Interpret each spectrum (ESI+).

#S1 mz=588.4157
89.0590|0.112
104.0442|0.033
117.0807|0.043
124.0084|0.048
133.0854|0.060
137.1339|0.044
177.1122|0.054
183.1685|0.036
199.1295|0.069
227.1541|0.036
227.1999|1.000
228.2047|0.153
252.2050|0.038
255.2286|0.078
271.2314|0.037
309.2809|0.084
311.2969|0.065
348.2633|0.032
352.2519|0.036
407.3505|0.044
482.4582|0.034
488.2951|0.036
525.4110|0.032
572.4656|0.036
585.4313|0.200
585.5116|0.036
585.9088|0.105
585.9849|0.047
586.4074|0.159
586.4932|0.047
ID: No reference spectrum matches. No formula scored well. Fragments with one fitting formula: 133.0854 C6H13O3+, 89.0590 C4H9O2+. Retention time: 8.6 min.

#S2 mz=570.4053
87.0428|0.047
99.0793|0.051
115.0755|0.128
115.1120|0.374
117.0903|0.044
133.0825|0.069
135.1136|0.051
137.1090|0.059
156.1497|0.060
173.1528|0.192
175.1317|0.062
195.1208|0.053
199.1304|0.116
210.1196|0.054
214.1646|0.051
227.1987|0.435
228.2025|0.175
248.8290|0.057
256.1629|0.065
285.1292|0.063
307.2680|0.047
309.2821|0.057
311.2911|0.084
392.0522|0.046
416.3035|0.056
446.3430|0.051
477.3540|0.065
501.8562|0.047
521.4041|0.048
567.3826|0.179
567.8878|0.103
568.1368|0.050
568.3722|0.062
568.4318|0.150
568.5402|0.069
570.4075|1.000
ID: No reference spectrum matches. No formula scored well. Fragments with one fitting formula: 173.1528 C10H21O2+, 117.0903 C6H13O2+. Retention time: 8.6 min.

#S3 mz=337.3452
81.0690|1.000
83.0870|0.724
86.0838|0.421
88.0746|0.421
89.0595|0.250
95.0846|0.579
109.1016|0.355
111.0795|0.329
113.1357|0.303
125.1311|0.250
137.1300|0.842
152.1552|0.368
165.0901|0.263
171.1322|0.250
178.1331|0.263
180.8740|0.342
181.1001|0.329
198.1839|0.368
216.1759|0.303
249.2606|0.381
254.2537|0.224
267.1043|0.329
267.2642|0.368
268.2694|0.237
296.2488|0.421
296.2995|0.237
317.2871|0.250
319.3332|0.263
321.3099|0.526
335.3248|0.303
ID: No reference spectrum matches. No formula scored well. Losses from the precursor: H2O to 319.3332. Fragments with one fitting formula: 95.0846 C7H11+, 89.0595 C4H9O2+, 88.0746 C4H10NO+, 81.0690 C6H9+. Retention time: 8.7 min.

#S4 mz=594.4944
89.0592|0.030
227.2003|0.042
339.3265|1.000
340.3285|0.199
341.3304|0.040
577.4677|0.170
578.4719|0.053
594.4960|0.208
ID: Likely formula C32H64O8 ([M+NH4]+, ion C32H68NO8+). Much of the strong signal is not assigned to this ion. Retention time: 8.7 min.

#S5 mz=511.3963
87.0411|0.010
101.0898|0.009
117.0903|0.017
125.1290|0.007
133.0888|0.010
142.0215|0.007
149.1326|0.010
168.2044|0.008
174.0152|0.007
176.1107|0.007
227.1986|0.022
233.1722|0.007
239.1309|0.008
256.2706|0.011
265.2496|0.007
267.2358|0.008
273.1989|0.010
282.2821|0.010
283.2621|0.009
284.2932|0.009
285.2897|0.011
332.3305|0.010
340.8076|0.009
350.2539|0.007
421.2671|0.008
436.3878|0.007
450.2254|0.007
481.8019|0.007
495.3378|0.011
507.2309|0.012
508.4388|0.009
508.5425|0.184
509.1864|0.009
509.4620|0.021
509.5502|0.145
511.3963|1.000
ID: Ion formula probably C28H56NaO6+. This scan alone may not settle the call. Retention time: 8.7 min.

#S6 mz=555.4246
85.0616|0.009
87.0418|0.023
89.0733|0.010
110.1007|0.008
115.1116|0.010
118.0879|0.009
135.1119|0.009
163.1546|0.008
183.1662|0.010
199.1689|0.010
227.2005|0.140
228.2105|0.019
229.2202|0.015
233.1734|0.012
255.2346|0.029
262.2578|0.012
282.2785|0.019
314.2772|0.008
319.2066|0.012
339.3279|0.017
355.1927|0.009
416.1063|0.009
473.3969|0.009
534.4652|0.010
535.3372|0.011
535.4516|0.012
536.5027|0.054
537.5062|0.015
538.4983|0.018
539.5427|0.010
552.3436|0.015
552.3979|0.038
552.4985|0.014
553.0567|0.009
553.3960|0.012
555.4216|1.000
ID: Ion formula probably C30H60NaO7+. This scan alone may not settle the call. Retention time: 8.7 min.

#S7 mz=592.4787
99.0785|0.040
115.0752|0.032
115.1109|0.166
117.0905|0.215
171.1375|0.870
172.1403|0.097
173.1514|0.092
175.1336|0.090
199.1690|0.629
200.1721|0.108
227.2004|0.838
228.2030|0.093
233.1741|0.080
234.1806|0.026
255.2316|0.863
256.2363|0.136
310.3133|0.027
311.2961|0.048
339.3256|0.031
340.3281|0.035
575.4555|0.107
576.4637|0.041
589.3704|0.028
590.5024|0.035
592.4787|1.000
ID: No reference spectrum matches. No formula scored well. Fragments with one fitting formula: 171.1375 C10H19O2+, 117.0905 C6H13O2+, 115.1109 C7H15O+. Retention time: 8.8 min.

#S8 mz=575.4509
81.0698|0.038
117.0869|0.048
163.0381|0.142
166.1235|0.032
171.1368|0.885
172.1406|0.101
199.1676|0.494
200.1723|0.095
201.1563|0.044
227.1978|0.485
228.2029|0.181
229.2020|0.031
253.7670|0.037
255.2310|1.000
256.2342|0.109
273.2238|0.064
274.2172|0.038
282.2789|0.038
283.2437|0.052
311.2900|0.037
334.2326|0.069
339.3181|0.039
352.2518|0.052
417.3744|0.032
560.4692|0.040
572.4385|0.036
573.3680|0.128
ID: Ion formula probably C32H63O8+. This scan alone may not settle the call. Retention time: 8.8 min.
Assigned peaks: 163.0381 C9H7O3+ | 171.1368 C10H19O2+ | 199.1676 C12H23O2+ | 255.2310 C16H31O2+

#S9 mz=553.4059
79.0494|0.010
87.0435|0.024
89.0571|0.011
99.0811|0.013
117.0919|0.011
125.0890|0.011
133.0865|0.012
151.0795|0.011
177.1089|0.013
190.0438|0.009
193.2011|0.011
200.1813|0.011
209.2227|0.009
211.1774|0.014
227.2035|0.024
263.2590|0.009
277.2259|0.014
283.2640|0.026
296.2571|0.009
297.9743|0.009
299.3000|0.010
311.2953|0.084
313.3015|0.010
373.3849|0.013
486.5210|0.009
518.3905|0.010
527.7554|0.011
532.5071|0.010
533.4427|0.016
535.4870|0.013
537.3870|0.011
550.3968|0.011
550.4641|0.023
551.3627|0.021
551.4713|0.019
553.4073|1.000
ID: Ion formula probably C30H58NaO7+. This scan alone may not settle the call. Retention time: 8.8 min.

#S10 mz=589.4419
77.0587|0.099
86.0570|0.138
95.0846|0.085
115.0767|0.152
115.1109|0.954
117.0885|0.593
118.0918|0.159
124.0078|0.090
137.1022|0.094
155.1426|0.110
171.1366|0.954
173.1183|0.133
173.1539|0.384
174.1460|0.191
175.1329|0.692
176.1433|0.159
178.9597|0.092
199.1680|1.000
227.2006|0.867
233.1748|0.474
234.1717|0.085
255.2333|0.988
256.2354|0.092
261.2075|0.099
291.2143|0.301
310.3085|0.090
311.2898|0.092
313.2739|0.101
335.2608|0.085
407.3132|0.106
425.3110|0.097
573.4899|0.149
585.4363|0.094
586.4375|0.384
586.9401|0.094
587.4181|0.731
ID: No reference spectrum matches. No formula scored well. Fragments with one fitting formula: 155.1426 C10H19O+, 95.0846 C7H11+, 77.0587 C3H9O2+. Retention time: 8.8 min.

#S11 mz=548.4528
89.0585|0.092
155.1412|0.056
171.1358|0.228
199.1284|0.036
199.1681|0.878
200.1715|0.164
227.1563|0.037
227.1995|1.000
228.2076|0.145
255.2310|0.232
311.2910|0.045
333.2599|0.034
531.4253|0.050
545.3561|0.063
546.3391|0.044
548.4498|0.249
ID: Tentatively CCCCCCCCCCCC(=O)OCCOCCOCCOCCOC(=O)CCCCCCCCC or a related isomer (C30H58O7, [M+NH4]+). Class: Fatty Acyls. Retention time: 8.8 min.
Assigned peaks: 199.1681 C12H23O2+ | 227.1995 C14H27O2+ | 255.2310 C16H31O2+ | 548.4498 C30H62NO7+ precursor
Ranked candidates for C30H58O7 [M+NH4]+: CCCCCCCCCCCC(=O)OCCOCCOCCOCCOC(=O)CCCCCCCCC, p=0.54 | none of these, p=0.46

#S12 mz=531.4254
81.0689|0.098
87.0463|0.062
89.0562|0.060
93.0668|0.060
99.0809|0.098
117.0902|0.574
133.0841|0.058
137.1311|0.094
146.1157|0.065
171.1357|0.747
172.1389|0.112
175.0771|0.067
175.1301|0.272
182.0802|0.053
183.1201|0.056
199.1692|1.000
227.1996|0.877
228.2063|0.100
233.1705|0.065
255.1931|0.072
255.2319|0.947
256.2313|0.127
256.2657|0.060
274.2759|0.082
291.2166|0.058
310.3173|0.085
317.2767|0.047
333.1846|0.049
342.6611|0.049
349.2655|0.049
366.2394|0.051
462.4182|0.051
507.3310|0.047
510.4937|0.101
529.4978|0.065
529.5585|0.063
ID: Ion formula C30H59O7+; adduct and structure open. This scan alone may not settle the call. Retention time: 8.8 min.
Assigned peaks: 81.0689 C6H9+ | 99.0809 C6H11O+ | 117.0902 C6H13O2+ | 137.1311 C10H17+ | 199.1692 C12H23O2+ | 227.1996 C14H27O2+
Ranked candidates for C30H58O7 [M+H]+: CCCCCCCCC(=O)OCC(C)OCC(C)OCC(C)OCC(C)OC(=O)CCCCCCCC, p=0.07 | CC(C)CCCCCC(=O)OCC(C)OCC(C)OCC(C)OCC(C)OC(=O)CCCCCC(C)C, p=0.04 | none of these, p=0.89

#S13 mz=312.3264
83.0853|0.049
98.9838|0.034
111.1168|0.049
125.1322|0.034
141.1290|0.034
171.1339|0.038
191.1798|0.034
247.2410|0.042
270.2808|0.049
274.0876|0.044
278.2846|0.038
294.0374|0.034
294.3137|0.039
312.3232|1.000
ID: Ion formula probably C20H42NO+. This scan alone may not settle the call. Retention time: 8.8 min.

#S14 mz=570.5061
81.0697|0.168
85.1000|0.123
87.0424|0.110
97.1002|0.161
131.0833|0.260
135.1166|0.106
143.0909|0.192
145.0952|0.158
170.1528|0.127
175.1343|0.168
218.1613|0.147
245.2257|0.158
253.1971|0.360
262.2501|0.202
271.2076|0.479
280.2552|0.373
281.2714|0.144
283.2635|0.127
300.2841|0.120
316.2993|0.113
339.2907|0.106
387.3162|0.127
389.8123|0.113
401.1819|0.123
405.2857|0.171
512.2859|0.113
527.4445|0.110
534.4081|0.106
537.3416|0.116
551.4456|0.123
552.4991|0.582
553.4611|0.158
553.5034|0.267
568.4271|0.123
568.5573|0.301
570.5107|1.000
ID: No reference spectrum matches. No formula scored well. Fragments with one fitting formula: 135.1166 C10H15+, 97.1002 C7H13+, 81.0697 C6H9+. Retention time: 8.8 min.

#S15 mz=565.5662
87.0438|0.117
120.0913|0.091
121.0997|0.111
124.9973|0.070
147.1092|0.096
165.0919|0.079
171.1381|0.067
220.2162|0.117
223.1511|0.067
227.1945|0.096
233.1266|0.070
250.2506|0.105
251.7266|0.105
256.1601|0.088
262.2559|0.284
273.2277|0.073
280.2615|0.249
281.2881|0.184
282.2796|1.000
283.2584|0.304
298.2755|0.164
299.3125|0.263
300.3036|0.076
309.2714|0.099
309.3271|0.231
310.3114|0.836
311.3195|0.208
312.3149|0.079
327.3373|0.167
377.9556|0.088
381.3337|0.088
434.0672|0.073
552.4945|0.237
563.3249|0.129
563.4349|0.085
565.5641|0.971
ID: Ion formula C36H73N2O2+; adduct and structure open. This scan alone may not settle the call. Retention time: 8.9 min.

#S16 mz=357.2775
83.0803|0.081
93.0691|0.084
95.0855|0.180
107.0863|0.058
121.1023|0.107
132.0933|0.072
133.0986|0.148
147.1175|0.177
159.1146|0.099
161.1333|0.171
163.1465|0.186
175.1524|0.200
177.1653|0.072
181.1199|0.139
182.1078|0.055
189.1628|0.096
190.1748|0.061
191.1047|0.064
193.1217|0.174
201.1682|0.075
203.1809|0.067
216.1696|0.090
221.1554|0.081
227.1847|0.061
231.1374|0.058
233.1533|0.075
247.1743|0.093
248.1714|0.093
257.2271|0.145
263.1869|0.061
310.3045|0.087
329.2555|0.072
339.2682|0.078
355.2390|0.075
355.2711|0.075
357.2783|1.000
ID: Ion formula C24H37O2+; adduct and structure open. Retention time: 8.9 min.

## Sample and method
Sample origin: Homo sapiens
Instrument: maXis impact HD
Study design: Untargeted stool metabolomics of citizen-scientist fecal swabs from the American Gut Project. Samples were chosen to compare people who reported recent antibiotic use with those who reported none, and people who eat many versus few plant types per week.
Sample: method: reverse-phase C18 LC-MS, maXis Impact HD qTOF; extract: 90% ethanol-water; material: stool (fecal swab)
Data set: American Gut Phase 1 - Metabolomics
